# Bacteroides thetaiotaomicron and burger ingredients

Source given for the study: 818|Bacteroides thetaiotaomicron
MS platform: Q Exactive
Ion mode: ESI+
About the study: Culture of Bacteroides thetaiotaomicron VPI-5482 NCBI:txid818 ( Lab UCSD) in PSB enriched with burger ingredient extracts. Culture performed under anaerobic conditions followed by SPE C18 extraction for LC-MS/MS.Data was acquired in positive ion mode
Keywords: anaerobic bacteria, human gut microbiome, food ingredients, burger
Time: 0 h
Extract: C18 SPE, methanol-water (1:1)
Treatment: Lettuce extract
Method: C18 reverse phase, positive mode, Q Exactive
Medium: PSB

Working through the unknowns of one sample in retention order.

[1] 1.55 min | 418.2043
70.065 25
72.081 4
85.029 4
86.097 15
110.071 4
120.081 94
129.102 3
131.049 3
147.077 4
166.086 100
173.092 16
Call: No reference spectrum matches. No confident formula. By mass alone: 173.092 C7H13N2O3+, 120.081 C8H10N+, 86.097 C5H12N+, 70.065 C4H8N+. Often a marker: 120.081 (phenylalanine immonium), 70.065 (proline immonium); isomers are possible.

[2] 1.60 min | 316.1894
70.066 57 C4H8N+
72.081 20 C4H10N+
74.060 9 C3H8NO+
84.045 7 C4H6NO+
84.081 9 C5H10N+
86.097 29 C5H12N+
101.071 8 C4H9N2O+
116.071 100 C5H10NO2+
120.081 7 C8H10N+ loss of C6H16N2O5
129.102 12 C6H13N2O+ loss of C8H13NO4
151.062 11
166.086 6 C9H12NO2+ loss of C5H14N2O3
173.129 77 C8H17N2O2+ loss of C6H9NO3
201.123 22 C9H17N2O3+ loss of C5H9NO2
Call: Likely formula C14H25N3O5 ([M+H]+, ion C14H26N3O5+).

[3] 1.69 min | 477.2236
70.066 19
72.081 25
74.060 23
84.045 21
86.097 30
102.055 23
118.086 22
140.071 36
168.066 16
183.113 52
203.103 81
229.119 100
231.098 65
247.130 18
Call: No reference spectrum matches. Ranked ion formulas (unconfirmed): C24H33N2O8+ 0.61. Under C24H33N2O8+: assigned ions: 247.130 C10H19N2O5+, 231.098 C9H15N2O5+, 229.119 C10H17N2O4+, 203.103 C8H15N2O4+, 183.113 C9H15N2O2+, 168.066 C8H10NO3+, 140.071 C7H10NO2+, 118.086 C5H12NO2+, 102.055 C4H8NO2+, 86.097 C5H12N+, 84.045 C4H6NO+, 74.060 C3H8NO+, 72.081 C4H10N+, 70.066 C4H8N+.

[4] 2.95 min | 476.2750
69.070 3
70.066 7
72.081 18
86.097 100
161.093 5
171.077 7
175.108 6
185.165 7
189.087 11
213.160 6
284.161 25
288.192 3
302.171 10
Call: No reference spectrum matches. Ranked ion formulas (unconfirmed): C25H38N3O6+ 0.09. By mass alone: 171.077 C7H11N2O3+, 86.097 C5H12N+, 72.081 C4H10N+, 70.066 C4H8N+. Often a marker: 86.097 (leucine or isoleucine immonium); isomers are possible.

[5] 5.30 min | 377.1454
57.034 7 C3H5O+
69.034 12 C4H5O+
70.065 47 C4H8N+
71.069 6
86.097 21 C5H12N+
99.044 9 C5H7O2+
172.087 6 C10H10N3+
173.130 6
183.150 8
184.153 8
217.137 6
218.140 10
243.088 100 C12H11N4O2+ loss of C5H10O4
377.146 97 C17H21N4O6+ precursor
Call: Tentatively Riboflavin, Cc1cc2nc3c(=O)[nH]c(=O)nc-3n(CC(O)C(O)C(O)CO)c2cc1C (C17H20N4O6, [M+H]+). Class: Pteridines and derivatives.
Structure candidates for C17H20N4O6 [M+H]+, most likely first: 0.69 Riboflavin, Cc1cc2nc3c(=O)[nH]c(=O)nc-3n(CC(O)C(O)C(O)CO)c2cc1C; 0.10 Cc1cc2nc3[nH]c(=O)n(CC(O)C(O)C(O)CO)c(=O)c3nc2cc1C; 0.07 Cc1cc2nc(-c3nnco3)c(=O)n(CC(O)C(O)C(O)CO)c2cc1C; 0.04 Cc1cccc2c1nc1c(=O)n(C)c(=O)nc-1n2CC(O)C(O)C(O)CO; 0.10 other

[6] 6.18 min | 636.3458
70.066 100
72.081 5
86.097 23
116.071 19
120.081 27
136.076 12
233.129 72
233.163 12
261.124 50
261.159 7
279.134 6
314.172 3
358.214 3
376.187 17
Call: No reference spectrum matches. No confident formula. By mass alone: 136.076 C8H10NO+, 120.081 C8H10N+, 116.071 C5H10NO2+, 86.097 C5H12N+, 72.081 C4H10N+, 70.066 C4H8N+. Often a marker: 120.081 (phenylalanine immonium), 86.097 (leucine or isoleucine immonium), 70.066 (proline immonium); isomers are possible.

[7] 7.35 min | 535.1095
69.034 3
70.066 7
81.034 7 C5H5O+
85.029 14 C4H5O2+
87.008 5 C3H3O3+
97.029 4 C5H5O2+
99.044 3
105.018 4
109.028 9 C6H5O2+
127.039 14 C6H7O3+
159.029 7 C6H7O5+
287.055 100 C15H11O6+
Call: Likely UNII-Y21Y84KXUM, O=C(O)CC(=O)OCC1OC(Oc2c(-c3ccc(O)cc3)oc3cc(O)cc(O)c3c2=O)C(O)C(O)C1O or a close isomer (C24H22O14, [M+H]+). Class: Flavonoids.
Structure candidates for C24H22O14 [M+H]+, most likely first: 0.75 UNII-Y21Y84KXUM, O=C(O)CC(=O)OCC1OC(Oc2c(-c3ccc(O)cc3)oc3cc(O)cc(O)c3c2=O)C(O)C(O)C1O; 0.25 other

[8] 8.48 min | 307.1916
81.070 38 C6H9+
93.070 36 C7H9+
95.086 33 C7H11+
105.070 21 C8H9+
107.086 32 C8H11+
119.085 25 C9H11+ loss of C9H16O4
121.101 21 C9H13+ loss of C9H14O4
123.081 36 C8H11O+ loss of C10H16O3
131.085 26 C10H11+ loss of C8H16O4
133.101 26 C10H13+ loss of C8H14O4
145.102 28 C11H13+ loss of C7H14O4
147.080 20 C10H11O+ loss of C8H16O3
273.185 84
291.195 100
Call: Ion formula C18H27O4+; adduct and structure open.

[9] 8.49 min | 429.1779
70.066 8 C4H8N+
136.075 16 C8H10NO+
151.087 16 C8H11N2O+
182.082 8 C9H12NO3+
192.113 51 C10H14N3O+
220.108 100 C11H14N3O2+
248.104 7 C12H14N3O3+ loss of C9H11NO3
294.124 14 C17H16N3O2+ loss of C4H9NO4
312.136 9
355.177 23 C19H23N4O3+ loss of C2H2O3
357.195 9
383.170 25 C20H23N4O4+ loss of CH2O2
401.184 18 C20H25N4O5+ loss of CO
429.177 20 C21H25N4O6+ precursor
Call: Ion formula probably C21H25N4O6+.

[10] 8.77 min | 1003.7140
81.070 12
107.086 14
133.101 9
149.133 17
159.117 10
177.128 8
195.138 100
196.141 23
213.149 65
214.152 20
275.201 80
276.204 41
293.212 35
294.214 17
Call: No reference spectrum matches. No confident formula. By mass alone: 159.117 C12H15+, 149.133 C11H17+, 133.101 C10H13+, 107.086 C8H11+, 81.070 C6H9+.

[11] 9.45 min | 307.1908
81.070 70 C6H9+
85.065 53 C5H9O+
93.070 40 C7H9+
95.086 35 C7H11+
97.101 40 C7H13+
105.070 34 C8H9+
107.086 34 C8H11+
119.086 38 C9H11+ loss of C9H16O4
123.081 80 C8H11O+ loss of C10H16O3
125.096 52 C8H13O+ loss of C10H14O3
131.086 36 C10H11+ loss of C8H16O4
145.101 33 C11H13+ loss of C7H14O4
273.185 92
291.196 100
Call: Ion formula C18H27O4+; adduct and structure open.

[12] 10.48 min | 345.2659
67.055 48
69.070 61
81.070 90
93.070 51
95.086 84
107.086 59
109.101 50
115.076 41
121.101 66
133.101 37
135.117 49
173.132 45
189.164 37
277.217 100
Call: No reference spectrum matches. No confident formula. By mass alone: 135.117 C10H15+, 133.101 C10H13+, 121.101 C9H13+, 115.076 C6H11O2+, 109.101 C8H13+, 107.086 C8H11+, 95.086 C7H11+, 93.070 C7H9+, 81.070 C6H9+, 69.070 C5H9+, 67.055 C5H7+.

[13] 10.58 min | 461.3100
67.055 27 C5H7+
69.034 100 C4H5O+
81.070 47 C6H9+
83.049 34 C5H7O+
85.029 20 C4H5O2+
95.086 41 C7H11+
99.044 31 C5H7O2+
109.101 29 C8H13+
111.044 42 C6H7O2+
129.055 84 C6H9O3+
147.065 37 C6H11O4+
165.076 25 C6H13O5+
261.222 51
407.277 23
Call: Likely formula C24H44O8 ([M+H]+, ion C24H45O8+).

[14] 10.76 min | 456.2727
57.034 18 C3H5O+
62.061 100 C2H8NO+
69.070 5 C5H9+
75.044 17 C3H7O2+
83.086 10 C6H11+
97.101 8 C7H13+
98.984 18 H4O4P+
155.011 98 C3H8O5P+
193.082 6
216.064 6 C5H15NO6P+
315.253 93 C18H35O4+ loss of C2H8NO4P
353.370 6
395.220 18 C18H36O7P+ loss of C2H7NO
438.262 6 C20H41NO7P+ loss of H2O
Call: Ion formula probably C20H43NO8P+. This scan alone may not settle the call.

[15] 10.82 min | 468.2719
57.034 15 C3H5O+
62.061 100 C2H8NO+
69.070 9 C5H9+
81.071 14 C6H9+
83.086 11 C6H11+
95.086 18 C7H11+
97.101 10 C7H13+
98.985 10 H4O4P+
103.039 12 C4H7O3+
109.101 8 C8H13+
155.011 47 C3H8O5P+
207.212 8 C15H27+
327.253 73 C19H35O4+ loss of C2H8NO4P
407.221 23 C19H36O7P+ loss of C2H7NO
Call: Likely the lipid PE 16:0 (C21H42NO8P, [M+H]+).

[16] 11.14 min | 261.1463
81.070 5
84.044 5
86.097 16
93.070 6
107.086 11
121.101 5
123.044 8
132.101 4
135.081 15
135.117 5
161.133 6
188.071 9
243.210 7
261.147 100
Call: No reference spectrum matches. No confident formula. By mass alone: 135.117 C10H15+, 135.081 C9H11O+, 123.044 C7H7O2+, 121.101 C9H13+, 107.086 C8H11+, 93.070 C7H9+, 86.097 C5H12N+, 84.044 C4H6NO+, 81.070 C6H9+. Often a marker: 86.097 (leucine or isoleucine immonium), 84.044 (glutamate or glutamine fragment); isomers are possible.
